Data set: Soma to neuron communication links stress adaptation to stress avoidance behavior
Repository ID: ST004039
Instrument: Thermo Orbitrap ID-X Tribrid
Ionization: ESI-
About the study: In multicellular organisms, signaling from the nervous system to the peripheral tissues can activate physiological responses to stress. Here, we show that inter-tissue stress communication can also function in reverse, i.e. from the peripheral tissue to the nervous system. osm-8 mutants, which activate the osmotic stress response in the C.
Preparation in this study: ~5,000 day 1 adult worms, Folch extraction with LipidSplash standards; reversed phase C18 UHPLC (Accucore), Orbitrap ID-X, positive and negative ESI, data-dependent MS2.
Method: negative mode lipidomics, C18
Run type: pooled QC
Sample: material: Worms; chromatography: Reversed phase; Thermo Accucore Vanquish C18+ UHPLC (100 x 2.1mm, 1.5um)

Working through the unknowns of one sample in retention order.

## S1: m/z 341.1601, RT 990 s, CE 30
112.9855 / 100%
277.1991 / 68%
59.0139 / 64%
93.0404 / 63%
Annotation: Ion formula probably C17H25O7-. The spectrum may be mixed.

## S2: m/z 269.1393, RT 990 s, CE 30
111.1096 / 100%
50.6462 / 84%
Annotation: Ion formula probably C14H21O5-. This scan alone may not settle the call. The spectrum may be mixed.

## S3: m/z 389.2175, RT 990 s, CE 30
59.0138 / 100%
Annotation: Ion formula probably C19H33O8-. (p = 0.87) The spectrum may be mixed.
Annotated peaks: 59.0138 = C2H3O2-

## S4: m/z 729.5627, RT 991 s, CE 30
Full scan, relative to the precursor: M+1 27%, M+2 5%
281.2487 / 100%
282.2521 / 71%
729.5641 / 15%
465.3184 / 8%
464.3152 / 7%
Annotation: Likely formula C41H80NO7P ([M-H]-, ion C41H79NO7P-). Class: Glycerophospholipids. The selected precursor is its M+1 isotope peak. (p = 0.90)

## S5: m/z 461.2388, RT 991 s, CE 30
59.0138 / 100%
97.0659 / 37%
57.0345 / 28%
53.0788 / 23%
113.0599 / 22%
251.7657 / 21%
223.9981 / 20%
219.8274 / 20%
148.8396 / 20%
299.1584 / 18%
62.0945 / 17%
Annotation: Composition C22H37O10-; not identified further. This scan alone may not settle the call. (p = 0.94) The spectrum may be mixed.
Annotated peaks: 57.0345 = C3H5O-; 59.0138 = C2H3O2-; 97.0659 = C6H9O-; 113.0599 = C6H9O2-

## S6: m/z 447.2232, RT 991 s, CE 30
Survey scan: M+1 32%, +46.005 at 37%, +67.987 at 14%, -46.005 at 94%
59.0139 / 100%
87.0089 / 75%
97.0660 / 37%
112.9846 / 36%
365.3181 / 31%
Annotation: Ion formula probably C21H35O10-. (p = 0.89).
Annotated peaks: 59.0139 = C2H3O2-; 87.0089 = C3H3O3-; 97.0660 = C6H9O-

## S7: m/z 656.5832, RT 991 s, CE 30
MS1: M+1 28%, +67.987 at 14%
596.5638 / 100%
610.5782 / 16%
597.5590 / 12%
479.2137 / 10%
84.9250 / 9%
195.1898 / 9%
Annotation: Ion formula probably C39H78NO6-. (p = 0.65).
Annotated peaks: 596.5638 = C37H74NO4-; 610.5782 = C38H76NO4-

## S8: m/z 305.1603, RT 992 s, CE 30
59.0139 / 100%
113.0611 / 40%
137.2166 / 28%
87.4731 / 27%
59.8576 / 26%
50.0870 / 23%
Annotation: Ion formula probably C14H25O7-. (p = 0.57) The spectrum may be mixed.
Annotated peaks: 59.0139 = C2H3O2-; 113.0611 = C6H9O2-
